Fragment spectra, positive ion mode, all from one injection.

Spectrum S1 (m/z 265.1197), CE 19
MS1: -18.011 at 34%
100.074 7 C5H10NO+
103.037 3 C4H7O3+
103.056 5
109.074 10 C6H9N2+
111.090 4 C6H11N2+
113.107 7 C6H13N2+
121.030 6 C4H9O2S+
128.053 3
135.010 8 C4H7O3S+
141.065 5 C6H9N2O2+
141.102 4
145.097 3
146.063 3 C6H12NOS+
155.079 4 C7H11N2O2+
161.092 3
169.142 3
178.095 4
202.096 3
204.066 4
229.098 10 C10H17N2O2S+ loss of 2 H2O
247.109 4 C10H19N2O3S+ loss of H2O
265.119 100 precursor
ID: Ion formula probably C10H21N2O4S+. Another ion of the same compound would help confirm this. tR 6.2 min.

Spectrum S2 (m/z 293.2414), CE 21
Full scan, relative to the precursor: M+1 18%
100.073 2
102.090 9 C5H12NO+
142.122 12 C8H16NO+
160.132 100 C8H18NO2+
259.110 2
293.239 2 precursor
ID: Tentatively Edetol, CC(O)CN(CCN(CC(C)O)CC(C)O)CC(C)O (C14H32N2O4, [M+H]+). tR 4.8 min.
Ranked candidates for C14H32N2O4 [M+H]+: Edetol, CC(O)CN(CCN(CC(C)O)CC(C)O)CC(C)O: 53%; none of these: 47%

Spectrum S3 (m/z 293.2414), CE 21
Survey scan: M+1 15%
102.089 7
119.087 2
123.077 2
127.120 2
135.009 3
137.105 3
140.116 3
142.122 31 C8H16NO+
143.125 3
155.120 3
157.095 5 C7H13N2O2+
160.132 100 C8H18NO2+
161.134 10
171.097 2
204.066 3
206.073 2
267.133 3
281.148 2
293.244 3 precursor
ID: Tentatively Edetol, CC(O)CN(CCN(CC(C)O)CC(C)O)CC(C)O (C14H32N2O4, [M+H]+). The call may need more than this one scan. tR 6.2 min.
Ranked candidates for C14H32N2O4 [M+H]+: Edetol, CC(O)CN(CCN(CC(C)O)CC(C)O)CC(C)O: 55%; none of these: 45%

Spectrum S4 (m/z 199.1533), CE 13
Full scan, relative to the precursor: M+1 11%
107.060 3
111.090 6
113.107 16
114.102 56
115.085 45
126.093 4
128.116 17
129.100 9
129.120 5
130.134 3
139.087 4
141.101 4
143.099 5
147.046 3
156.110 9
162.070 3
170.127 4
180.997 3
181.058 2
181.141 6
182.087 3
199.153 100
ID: By mass alone: 170.127 C8H16N3O+, 141.101 C7H13N2O+, 115.085 C5H11N2O+, 114.102 C5H12N3+. tR 6.3 min.

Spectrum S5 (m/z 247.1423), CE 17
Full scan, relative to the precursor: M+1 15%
106.082 3
115.052 4 C9H7+
118.064 18 C8H8N+
119.066 3
142.061 3
144.078 25 C10H10N+
145.073 2
146.059 100 C9H8NO+
147.063 10
151.064 2
170.054 5
188.069 85 C11H10NO2+ loss of C3H9N
189.073 10
214.068 3
228.229 3
229.180 3
ID: Composition C14H19N2O2+; not identified further. Likely class: Carboxylic acids and derivatives. This scan alone may not settle the call. tR 4.5 min.

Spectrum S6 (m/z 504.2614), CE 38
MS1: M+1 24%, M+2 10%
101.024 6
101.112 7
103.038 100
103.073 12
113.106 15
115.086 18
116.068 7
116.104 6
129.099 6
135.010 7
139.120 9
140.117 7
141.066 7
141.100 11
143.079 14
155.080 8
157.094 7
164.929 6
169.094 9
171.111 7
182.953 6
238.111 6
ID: By mass alone: 171.111 C8H15N2O2+, 155.080 C7H11N2O2+, 141.100 C7H13N2O+, 103.038 C4H7O3+. tR 6.0 min.

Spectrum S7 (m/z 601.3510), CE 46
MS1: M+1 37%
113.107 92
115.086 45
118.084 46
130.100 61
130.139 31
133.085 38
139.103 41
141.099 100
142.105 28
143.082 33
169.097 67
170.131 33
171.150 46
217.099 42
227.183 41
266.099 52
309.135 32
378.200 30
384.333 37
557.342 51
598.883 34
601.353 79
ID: By mass alone: 115.086 C5H11N2O+, 113.107 C6H13N2+. tR 5.6 min.

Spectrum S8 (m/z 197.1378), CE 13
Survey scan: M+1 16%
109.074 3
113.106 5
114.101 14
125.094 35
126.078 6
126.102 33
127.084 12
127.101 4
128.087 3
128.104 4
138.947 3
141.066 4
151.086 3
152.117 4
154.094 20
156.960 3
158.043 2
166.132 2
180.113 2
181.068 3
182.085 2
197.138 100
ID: Precursor loses CH3NO to 152.117. By mass alone: 152.117 C8H14N3+, 126.102 C6H12N3+, 114.101 C5H12N3+, 113.106 C6H13N2+. tR 5.3 min.

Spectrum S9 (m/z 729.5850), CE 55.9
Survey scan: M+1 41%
104.106 4
124.999 14 C2H6O4P+
143.079 2
146.979 2
166.059 2
184.072 100 C5H15NO4P+
185.075 3
ID: Ion C41H82N2O6P+, likely [M+H]+ of C41H81N2O6P; structure open. Likely class: Sphingolipids. tR 4.3 min.

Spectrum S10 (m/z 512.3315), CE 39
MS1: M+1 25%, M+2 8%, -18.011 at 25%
104.106 71 C5H14NO+
105.109 6
113.106 8
115.085 5
124.999 28 C2H6O4P+
125.098 3
127.086 8
130.134 4
141.098 3
143.081 3
155.080 5
163.012 3
166.060 9
168.147 3
169.093 4
184.071 100 C5H15NO4P+
202.088 3
238.107 3
256.214 3
283.265 3
451.208 3
452.217 5
ID: Tentatively the lipid LPC 16:0;O (C24H50NO8P, [M+H]+). The call may need more than this one scan. tR 5.1 min.

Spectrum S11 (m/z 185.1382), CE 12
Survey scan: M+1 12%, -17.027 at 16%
100.075 2 C5H10NO+ loss of C3H7N3
100.112 3 C6H14N+ loss of C2H3N3O
102.052 7
103.057 2
109.076 3
113.107 8 C6H13N2+ loss of C2H4N2O
114.102 54 C5H12N3+ loss of C3H5NO
115.085 14 C5H11N2O+ loss of C3H6N2
115.120 4
127.085 2
128.067 2
141.102 2
141.135 2
142.097 22 C6H12N3O+ loss of C2H5N
142.130 1
167.131 3
169.008 1
183.156 2
185.139 100 precursor
ID: Ion formula probably C8H17N4O+. tR 5.6 min.

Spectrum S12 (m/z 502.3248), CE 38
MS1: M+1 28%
104.106 70 C5H14NO+
105.110 47
106.110 14
106.987 15
124.998 100 C2H6O4P+
127.000 14
131.135 13
141.063 16
141.102 14
147.063 13
156.110 12
163.013 42 C5H8O4P+
166.060 29 C5H13NO3P+
175.146 9 C13H19+
181.025 30 C5H10O5P+
184.073 65 C12H10NO+
185.073 26
186.075 64
187.078 10
216.218 15
315.276 12
502.320 22 precursor
ID: Tentatively the lipid LPC 18:2 (C26H50NO7P, [M+H-H2O]+). Another ion of the same compound would help confirm this. tR 4.7 min.

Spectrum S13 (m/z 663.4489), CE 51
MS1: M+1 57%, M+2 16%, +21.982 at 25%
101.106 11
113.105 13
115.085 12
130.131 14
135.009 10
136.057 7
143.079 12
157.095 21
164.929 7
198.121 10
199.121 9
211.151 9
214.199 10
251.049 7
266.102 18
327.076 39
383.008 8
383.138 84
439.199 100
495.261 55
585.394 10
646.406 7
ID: Composition C42H64O4P+; not identified further. tR 5.9 min.

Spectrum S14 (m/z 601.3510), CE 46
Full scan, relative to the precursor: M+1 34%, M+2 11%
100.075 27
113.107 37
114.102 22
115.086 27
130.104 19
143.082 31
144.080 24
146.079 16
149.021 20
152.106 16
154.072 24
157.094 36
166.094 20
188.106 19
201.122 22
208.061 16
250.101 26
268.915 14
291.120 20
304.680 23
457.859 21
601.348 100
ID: By mass alone: 144.080 C10H10N+, 115.086 C5H11N2O+, 114.102 C5H12N3+. tR 6.0 min.

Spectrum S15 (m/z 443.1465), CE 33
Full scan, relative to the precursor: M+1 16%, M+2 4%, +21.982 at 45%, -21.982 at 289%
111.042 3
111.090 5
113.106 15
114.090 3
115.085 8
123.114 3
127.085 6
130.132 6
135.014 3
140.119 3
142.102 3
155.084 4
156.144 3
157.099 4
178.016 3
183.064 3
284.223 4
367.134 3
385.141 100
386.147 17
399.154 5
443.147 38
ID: By mass alone: 130.132 C6H16N3+, 127.085 C6H11N2O+, 113.106 C6H13N2+. tR 5.8 min.

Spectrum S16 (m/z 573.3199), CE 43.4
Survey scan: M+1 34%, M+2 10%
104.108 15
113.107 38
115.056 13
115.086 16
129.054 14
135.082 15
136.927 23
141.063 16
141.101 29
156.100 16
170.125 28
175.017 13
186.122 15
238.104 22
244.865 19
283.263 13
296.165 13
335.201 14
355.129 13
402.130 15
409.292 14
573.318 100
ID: By mass alone: 156.100 C8H14NO2+, 141.101 C7H13N2O+, 115.086 C5H11N2O+, 113.107 C6H13N2+. tR 5.2 min.

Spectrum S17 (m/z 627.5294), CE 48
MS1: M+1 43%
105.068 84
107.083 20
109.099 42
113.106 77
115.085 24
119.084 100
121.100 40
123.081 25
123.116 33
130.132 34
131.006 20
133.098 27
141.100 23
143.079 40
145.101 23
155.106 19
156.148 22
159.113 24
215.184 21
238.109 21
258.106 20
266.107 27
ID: By mass alone: 156.148 C8H18N3+, 130.132 C6H16N3+, 121.100 C9H13+, 115.085 C5H11N2O+. tR 5.4 min.

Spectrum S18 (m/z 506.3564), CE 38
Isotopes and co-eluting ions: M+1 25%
102.092 4
103.038 100 C4H7O3+
103.075 6 C5H11O2+
104.106 16 C5H14NO+
106.987 7
124.999 81 C2H6O4P+
126.000 5
127.085 4
129.099 5
133.082 4
139.082 4
146.979 5
163.013 98 C5H8O4P+
164.018 4
166.059 35
181.025 14 C5H10O5P+
184.070 7
311.293 6
447.283 5 C23H44O6P+ loss of C3H9N
448.285 7
504.342 6
506.358 17 precursor
ID: Ion formula probably C26H53NO6P+. tR 4.6 min.

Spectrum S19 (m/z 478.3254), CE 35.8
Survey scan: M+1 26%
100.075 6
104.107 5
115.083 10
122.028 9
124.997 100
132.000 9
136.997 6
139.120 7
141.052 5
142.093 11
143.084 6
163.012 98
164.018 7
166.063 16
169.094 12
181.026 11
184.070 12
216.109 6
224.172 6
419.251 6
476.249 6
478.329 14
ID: Ion formula probably C24H49NO6P+. This scan alone may not settle the call. tR 4.5 min.

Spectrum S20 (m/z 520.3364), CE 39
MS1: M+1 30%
100.075 5 C5H10NO+
104.106 100 C5H14NO+
113.037 5 C9H5+
113.107 10
115.084 8
124.998 19 C2H6O4P+
141.099 7
142.134 4
143.081 8
146.979 7
155.079 5
157.096 5
166.060 4
184.071 96 C5H15NO4P+
185.073 5
186.121 4
238.108 4
307.162 5
324.940 4
325.238 4
459.239 4
518.273 5
ID: Ion C26H51NO7P+, likely [M+H]+ of C26H50NO7P; structure open. tR 5.3 min.

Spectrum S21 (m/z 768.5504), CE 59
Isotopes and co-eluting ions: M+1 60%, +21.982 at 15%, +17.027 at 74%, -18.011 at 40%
102.089 7 C5H12NO+
105.066 6
106.071 4
107.083 10
109.102 6
120.085 3
120.964 11
121.026 3
121.099 7 C9H13+
124.998 14 C2H6O4P+
129.099 5
131.083 7
133.098 5
138.086 4
149.134 6
157.097 7
158.114 3
184.071 100 C5H15NO4P+
196.140 3
227.178 4 C17H23+
265.268 4
307.166 3
ID: Ion formula probably C43H79NO8P+. tR 4.5 min.

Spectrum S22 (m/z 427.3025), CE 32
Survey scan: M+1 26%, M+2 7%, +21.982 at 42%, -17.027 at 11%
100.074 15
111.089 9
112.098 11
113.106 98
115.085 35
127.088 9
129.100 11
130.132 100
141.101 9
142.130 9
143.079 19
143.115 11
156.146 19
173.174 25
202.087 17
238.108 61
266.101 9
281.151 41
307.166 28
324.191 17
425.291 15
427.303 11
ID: By mass alone: 173.174 C8H21N4+, 141.101 C7H13N2O+, 113.106 C6H13N2+, 100.074 C5H10NO+. tR 5.7 min.

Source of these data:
Organism or sample type: Homo sapiens
Acquired on: Agilent 6550 QTOF
This injection: clinical group: unexplained infertility; method: HILIC positive mode; material: follicular fluid; fertility status: UI; sample source: Follicular fluid
Title: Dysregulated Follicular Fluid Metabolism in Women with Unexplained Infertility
